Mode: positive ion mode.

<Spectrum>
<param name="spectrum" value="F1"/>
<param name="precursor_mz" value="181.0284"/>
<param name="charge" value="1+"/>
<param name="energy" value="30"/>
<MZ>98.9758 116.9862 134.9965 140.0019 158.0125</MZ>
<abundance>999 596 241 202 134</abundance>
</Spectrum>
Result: Likely calcium adduct ion: CaC6H9N2O2+. RT = 20.4 min

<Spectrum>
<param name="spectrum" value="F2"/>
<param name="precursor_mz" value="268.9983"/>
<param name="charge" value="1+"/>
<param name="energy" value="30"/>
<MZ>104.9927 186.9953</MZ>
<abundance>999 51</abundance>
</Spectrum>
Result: Likely salt cluster ion: C6H9O6Na4+. RT = 20.4 min

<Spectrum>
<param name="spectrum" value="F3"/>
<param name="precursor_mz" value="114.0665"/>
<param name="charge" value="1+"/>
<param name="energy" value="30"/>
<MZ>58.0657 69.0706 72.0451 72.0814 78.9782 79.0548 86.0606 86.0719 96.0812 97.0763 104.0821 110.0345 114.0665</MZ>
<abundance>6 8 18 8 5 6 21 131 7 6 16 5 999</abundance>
<assignment>"C3H8N+ (loss of CN2O)" "" "C3H6NO+ (loss of CH2N2)" "" "" "" "" "C3H8N3+ (loss of CO)" "" "" "" "" "C4H8N3O+ (precursor)"</assignment>
</Spectrum>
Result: [M+H]+ of C4H7N3O; a weak lead is Creatinine, CN1CC(=O)NC1=N or something close to it. Class: Carboxylic acids and derivatives. RT = 20.5 min.
Chance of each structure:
  Creatinine, CN1CC(=O)NC1=N as [M+H]+, p=38%
  Creatine, CN(CC(=O)O)C(=N)N as [M+H-H2O]+, p=7%
  none of these, p=55%

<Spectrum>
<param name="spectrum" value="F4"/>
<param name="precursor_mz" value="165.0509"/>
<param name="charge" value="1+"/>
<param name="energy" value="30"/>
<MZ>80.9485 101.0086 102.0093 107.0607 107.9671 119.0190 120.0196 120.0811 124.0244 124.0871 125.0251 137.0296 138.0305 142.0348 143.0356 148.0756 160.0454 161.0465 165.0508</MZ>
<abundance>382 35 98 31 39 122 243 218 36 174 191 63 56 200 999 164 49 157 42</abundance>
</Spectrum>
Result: Likely magnesium adduct ion: MgC6H9N2O2+. A better scan would help confirm this. RT = 20.5 min

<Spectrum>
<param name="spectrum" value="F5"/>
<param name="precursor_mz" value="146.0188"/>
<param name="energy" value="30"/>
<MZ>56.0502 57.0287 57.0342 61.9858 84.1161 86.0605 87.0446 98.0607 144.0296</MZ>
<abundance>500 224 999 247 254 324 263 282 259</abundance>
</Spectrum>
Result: Not annotated. RT = 20.5 min

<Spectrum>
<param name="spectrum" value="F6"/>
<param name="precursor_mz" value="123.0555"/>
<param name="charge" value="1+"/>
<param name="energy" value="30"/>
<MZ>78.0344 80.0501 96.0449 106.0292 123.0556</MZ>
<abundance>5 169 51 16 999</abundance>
<assignment>"" "C5H6N+ (loss of HNCO)" "C5H6NO+ (loss of HCN)" "C6H4NO+ (loss of NH3)" "C6H7N2O+ (precursor)"</assignment>
</Spectrum>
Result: [M+H]+ of C6H6N2O; best candidate, uncertain: Nicotinamide, NC(=O)c1cccnc1. Class: Pyridines and derivatives. RT = 20.5 min.
Chance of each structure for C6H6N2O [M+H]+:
  Nicotinamide, NC(=O)c1cccnc1, p=64%
  none of these, p=36%

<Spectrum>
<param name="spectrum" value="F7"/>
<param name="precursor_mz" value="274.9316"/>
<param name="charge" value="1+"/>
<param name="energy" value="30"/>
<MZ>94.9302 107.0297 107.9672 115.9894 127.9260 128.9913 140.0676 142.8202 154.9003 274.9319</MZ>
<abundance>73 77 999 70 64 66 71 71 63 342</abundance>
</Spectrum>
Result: Reads as inorganic or metal-containing ion. RT = 20.5 min

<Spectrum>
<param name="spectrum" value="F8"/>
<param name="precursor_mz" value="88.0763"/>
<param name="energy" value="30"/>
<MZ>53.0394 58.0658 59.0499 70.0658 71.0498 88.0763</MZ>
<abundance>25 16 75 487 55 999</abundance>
<assignment>"C4H5+ (loss of H2O + NH3)" "" "C3H7O+ (loss of CH3N)" "C4H8N+ (loss of H2O)" "C4H7O+ (loss of NH3)" "C4H10NO+ (precursor)"</assignment>
</Spectrum>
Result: Likely formula C4H9NO ([M+H]+, ion C4H10NO+). RT = 20.5 min.
Chance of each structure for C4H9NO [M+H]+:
  3-aminobut-3-en-2-ol, C=C(N)C(C)O, p=12%
  1-aminobut-3-en-1-ol, C=CCC(N)O, p=4%
  2-methylazetidin-2-ol, CC1(O)CCN1, p=4%
  none of these, p=80%

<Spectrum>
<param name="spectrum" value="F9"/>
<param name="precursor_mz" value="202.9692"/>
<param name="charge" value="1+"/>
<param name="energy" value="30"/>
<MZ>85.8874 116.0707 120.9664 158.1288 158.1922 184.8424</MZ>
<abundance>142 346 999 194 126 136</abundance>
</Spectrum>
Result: Likely salt cluster ion: C2H6O6PNa2+. RT = 20.5 min

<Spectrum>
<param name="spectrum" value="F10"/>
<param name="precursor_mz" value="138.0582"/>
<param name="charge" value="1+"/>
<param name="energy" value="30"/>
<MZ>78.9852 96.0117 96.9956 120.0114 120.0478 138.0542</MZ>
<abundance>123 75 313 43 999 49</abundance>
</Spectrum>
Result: Mass differences fit H2O to 120.0478, C3H9N to 78.9852. RT = 20.5 min

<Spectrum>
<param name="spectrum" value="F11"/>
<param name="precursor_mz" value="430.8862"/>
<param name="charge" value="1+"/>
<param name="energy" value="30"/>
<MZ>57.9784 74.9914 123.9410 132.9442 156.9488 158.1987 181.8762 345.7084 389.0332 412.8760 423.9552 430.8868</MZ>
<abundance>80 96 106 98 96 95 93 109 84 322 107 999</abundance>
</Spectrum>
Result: Reads as inorganic or metal-containing ion. RT = 20.5 min

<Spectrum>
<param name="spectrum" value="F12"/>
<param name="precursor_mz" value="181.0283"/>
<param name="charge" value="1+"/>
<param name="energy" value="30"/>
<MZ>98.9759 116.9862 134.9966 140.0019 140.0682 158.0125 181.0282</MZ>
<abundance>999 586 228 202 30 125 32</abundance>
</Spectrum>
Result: Likely calcium adduct ion: CaC6H9N2O2+. RT = 20.5 min

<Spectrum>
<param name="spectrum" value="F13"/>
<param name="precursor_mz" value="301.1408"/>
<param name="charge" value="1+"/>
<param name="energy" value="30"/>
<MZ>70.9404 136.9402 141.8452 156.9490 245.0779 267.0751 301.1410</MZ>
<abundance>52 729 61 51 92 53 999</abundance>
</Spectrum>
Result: Ion formula probably C16H22NaO4+. RT = 20.5 min

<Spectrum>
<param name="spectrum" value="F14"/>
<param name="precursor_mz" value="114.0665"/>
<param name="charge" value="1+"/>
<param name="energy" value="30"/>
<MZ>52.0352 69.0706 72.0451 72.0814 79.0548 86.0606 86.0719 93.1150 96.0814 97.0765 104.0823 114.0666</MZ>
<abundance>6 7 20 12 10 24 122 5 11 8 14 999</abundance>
<assignment>"" "" "C3H6NO+ (loss of CH2N2)" "" "" "" "C3H8N3+ (loss of CO)" "" "" "" "" "C4H8N3O+ (precursor)"</assignment>
</Spectrum>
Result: [M+H]+ of C4H7N3O; a weak lead is Creatinine, CN1CC(=O)NC1=N or something close to it. Class: Carboxylic acids and derivatives. RT = 20.5 min.
Chance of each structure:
  Creatinine, CN1CC(=O)NC1=N as [M+H]+, p=38%
  Creatine, CN(CC(=O)O)C(=N)N as [M+H-H2O]+, p=7%
  none of these, p=55%

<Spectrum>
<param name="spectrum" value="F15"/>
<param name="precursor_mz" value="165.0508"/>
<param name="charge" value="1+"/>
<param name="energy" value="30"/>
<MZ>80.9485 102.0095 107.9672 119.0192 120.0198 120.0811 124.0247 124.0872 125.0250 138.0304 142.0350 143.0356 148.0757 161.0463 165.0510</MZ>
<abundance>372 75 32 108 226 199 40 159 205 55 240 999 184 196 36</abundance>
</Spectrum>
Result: Likely magnesium adduct ion: MgC6H9N2O2+. A better scan would help confirm this. RT = 20.5 min

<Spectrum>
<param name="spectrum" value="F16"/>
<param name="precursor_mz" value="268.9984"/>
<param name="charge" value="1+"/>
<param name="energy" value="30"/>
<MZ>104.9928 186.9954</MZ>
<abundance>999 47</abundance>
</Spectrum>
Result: Likely salt cluster ion: C6H9O6Na4+. RT = 20.5 min

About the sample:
Organism: Mus musculus
Mass spectrometer: Thermo Q Exactive HF-X Orbitrap
Run details: extract: acetonitrile/methanol/water 4/4/2; method: HILIC positive mode; genotype: hepatic Pptc7 knockout; material: Liver; treatment: fasting 18 h
Study: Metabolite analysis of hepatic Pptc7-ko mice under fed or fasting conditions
